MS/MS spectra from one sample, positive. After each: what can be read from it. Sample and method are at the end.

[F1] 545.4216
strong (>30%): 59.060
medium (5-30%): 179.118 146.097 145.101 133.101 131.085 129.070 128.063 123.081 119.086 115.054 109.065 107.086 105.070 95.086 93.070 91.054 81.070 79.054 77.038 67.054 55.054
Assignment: Small ions: 146.097 C10H12N+, 145.101 C11H13+, 133.101 C10H13+, 131.085 C10H11+, 129.070 C10H9+, 123.081 C8H11O+, 119.086 C9H11+, 115.054 C9H7+, 109.065 C7H9O+, 107.086 C8H11+, 105.070 C8H9+, 95.086 C7H11+, 93.070 C7H9+, 91.054 C7H7+, 81.070 C6H9+, 79.054 C6H7+, 77.038 C6H5+, 67.054 C5H7+, 59.060 C2H7N2+, 55.054 C4H7+. Often a marker: 91.054 (benzyl or tropylium); isomers are possible. No formula scored well. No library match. Retention time: 10.0 min.

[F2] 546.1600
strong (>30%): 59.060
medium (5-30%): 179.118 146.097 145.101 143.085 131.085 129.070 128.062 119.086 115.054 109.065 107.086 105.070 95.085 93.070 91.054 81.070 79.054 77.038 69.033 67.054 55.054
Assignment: Small ions: 146.097 C10H12N+, 145.101 C11H13+, 143.085 C11H11+, 131.085 C10H11+, 129.070 C10H9+, 119.086 C9H11+, 115.054 C9H7+, 109.065 C7H9O+, 107.086 C8H11+, 105.070 C8H9+, 95.085 C7H11+, 93.070 C7H9+, 91.054 C7H7+, 81.070 C6H9+, 79.054 C6H7+, 77.038 C6H5+, 69.033 C4H5O+, 67.054 C5H7+, 59.060 C2H7N2+, 55.054 C4H7+. Often a marker: 91.054 (benzyl or tropylium); isomers are possible. No formula scored well. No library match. Retention time: 10.0 min.

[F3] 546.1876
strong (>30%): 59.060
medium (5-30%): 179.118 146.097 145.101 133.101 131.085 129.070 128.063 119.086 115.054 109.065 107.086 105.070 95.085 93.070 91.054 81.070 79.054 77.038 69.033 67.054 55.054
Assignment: Small ions: 146.097 C10H12N+, 145.101 C11H13+, 133.101 C10H13+, 131.085 C10H11+, 129.070 C10H9+, 119.086 C9H11+, 115.054 C9H7+, 109.065 C7H9O+, 107.086 C8H11+, 105.070 C8H9+, 95.085 C7H11+, 93.070 C7H9+, 91.054 C7H7+, 81.070 C6H9+, 79.054 C6H7+, 77.038 C6H5+, 69.033 C4H5O+, 67.054 C5H7+, 59.060 C2H7N2+, 55.054 C4H7+. Often a marker: 91.054 (benzyl or tropylium); isomers are possible. No formula scored well. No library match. Retention time: 10.0 min.

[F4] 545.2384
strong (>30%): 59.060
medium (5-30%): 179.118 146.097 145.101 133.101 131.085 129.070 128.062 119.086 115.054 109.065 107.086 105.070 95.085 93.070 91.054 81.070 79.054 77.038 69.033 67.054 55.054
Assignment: Composition C29H37O10+; not identified further. Some main peaks are unassigned, so the spectrum may be mixed. Retention time: 10.1 min.

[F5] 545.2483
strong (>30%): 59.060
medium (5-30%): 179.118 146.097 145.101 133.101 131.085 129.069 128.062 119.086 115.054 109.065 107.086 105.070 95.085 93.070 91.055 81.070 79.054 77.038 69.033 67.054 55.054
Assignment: Small ions: 146.097 C10H12N+, 145.101 C11H13+, 119.086 C9H11+, 115.054 C9H7+, 109.065 C7H9O+, 107.086 C8H11+, 105.070 C8H9+, 95.085 C7H11+, 93.070 C7H9+, 91.055 C7H7+, 81.070 C6H9+, 79.054 C6H7+, 77.038 C6H5+, 69.033 C4H5O+, 67.054 C5H7+, 59.060 C2H7N2+, 55.054 C4H7+. Often a marker: 91.055 (benzyl or tropylium); isomers are possible. Formula candidates: C28H37N2O9+, score 0.27. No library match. Retention time: 10.1 min.

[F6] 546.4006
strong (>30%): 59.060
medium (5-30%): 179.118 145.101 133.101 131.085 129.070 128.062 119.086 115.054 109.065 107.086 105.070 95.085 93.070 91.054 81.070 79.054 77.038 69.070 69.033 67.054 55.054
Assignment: Small ions: 145.101 C11H13+, 131.085 C10H11+, 129.070 C10H9+, 119.086 C9H11+, 115.054 C9H7+, 109.065 C7H9O+, 107.086 C8H11+, 105.070 C8H9+, 95.085 C7H11+, 93.070 C7H9+, 91.054 C7H7+, 81.070 C6H9+, 79.054 C6H7+, 77.038 C6H5+, 69.070 C5H9+, 69.033 C4H5O+, 67.054 C5H7+, 59.060 C2H7N2+, 55.054 C4H7+. Often a marker: 91.054 (benzyl or tropylium); isomers are possible. Formula candidates: C30H52N5O4+, score 0.31. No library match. Retention time: 10.1 min.

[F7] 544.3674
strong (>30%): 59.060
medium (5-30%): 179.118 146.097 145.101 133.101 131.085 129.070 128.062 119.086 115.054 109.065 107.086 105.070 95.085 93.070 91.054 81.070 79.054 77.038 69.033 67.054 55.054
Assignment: Small ions: 146.097 C10H12N+, 145.101 C11H13+, 131.085 C10H11+, 129.070 C10H9+, 119.086 C9H11+, 115.054 C9H7+, 109.065 C7H9O+, 107.086 C8H11+, 105.070 C8H9+, 95.085 C7H11+, 93.070 C7H9+, 91.054 C7H7+, 81.070 C6H9+, 79.054 C6H7+, 77.038 C6H5+, 69.033 C4H5O+, 67.054 C5H7+, 59.060 C2H7N2+, 55.054 C4H7+. Often a marker: 91.054 (benzyl or tropylium); isomers are possible. No formula scored well. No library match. Retention time: 10.1 min.

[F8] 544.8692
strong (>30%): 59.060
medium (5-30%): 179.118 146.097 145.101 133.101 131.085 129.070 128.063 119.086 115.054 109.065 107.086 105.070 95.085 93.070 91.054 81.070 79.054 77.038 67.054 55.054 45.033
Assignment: Small ions: 146.097 C10H12N+, 145.101 C11H13+, 131.085 C10H11+, 129.070 C10H9+, 119.086 C9H11+, 115.054 C9H7+, 109.065 C7H9O+, 107.086 C8H11+, 105.070 C8H9+, 95.085 C7H11+, 93.070 C7H9+, 91.054 C7H7+, 81.070 C6H9+, 79.054 C6H7+, 77.038 C6H5+, 67.054 C5H7+, 59.060 C2H7N2+, 55.054 C4H7+. Often a marker: 91.054 (benzyl or tropylium); isomers are possible. No formula scored well. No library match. Retention time: 10.1 min.

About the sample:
Study organism: Water
Sample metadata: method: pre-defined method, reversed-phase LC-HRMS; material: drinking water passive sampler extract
